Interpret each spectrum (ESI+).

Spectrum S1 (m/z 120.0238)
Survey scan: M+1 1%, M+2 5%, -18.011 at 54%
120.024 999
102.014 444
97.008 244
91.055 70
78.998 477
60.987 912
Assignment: Losses from the precursor: H2O to 102.014. Formula: undetermined. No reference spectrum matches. Observed at 970 s. CE 30.

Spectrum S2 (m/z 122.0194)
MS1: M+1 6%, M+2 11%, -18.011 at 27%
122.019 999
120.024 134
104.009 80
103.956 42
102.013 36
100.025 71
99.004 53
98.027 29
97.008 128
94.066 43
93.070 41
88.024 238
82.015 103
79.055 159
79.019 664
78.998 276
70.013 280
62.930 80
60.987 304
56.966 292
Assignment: Losses from the precursor: H2O to 104.009. Formula: undetermined. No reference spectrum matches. Observed at 969 s. CE 30.

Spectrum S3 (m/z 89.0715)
89.072 68 C3H9N2O+ (precursor)
87.005 84
72.938 86
72.045 999 C3H6NO+ loss of NH3
Assignment: Likely formula C3H8N2O ([M+H]+, ion C3H9N2O+). Confidence 0.79. The spectrum may be mixed. Observed at 969 s. CE 30.
Chance of each structure for C3H8N2O [M+H]+: 0.07 1,1-Dimethylurea, CN(C)C(N)=O; 0.07 beta-alaninamide, NCCC(N)=O; 0.86 not listed

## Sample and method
Mass spectrometer: Thermo Q Exactive Orbitrap
Run type: pooled QC
Method: positive mode, reversed phase
Sample: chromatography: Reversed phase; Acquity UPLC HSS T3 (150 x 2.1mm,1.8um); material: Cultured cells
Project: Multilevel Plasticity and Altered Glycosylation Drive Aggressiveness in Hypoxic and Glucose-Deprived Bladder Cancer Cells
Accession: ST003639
